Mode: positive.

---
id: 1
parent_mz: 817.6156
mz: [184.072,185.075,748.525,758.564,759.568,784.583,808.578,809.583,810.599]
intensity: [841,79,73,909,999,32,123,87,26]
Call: Ion formula probably C45H87NO9P+. The selected precursor is its M+1 isotope peak. (p = 0.58). RT = 6.7 min

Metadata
Source: Homo sapiens
Material: plasma
Study: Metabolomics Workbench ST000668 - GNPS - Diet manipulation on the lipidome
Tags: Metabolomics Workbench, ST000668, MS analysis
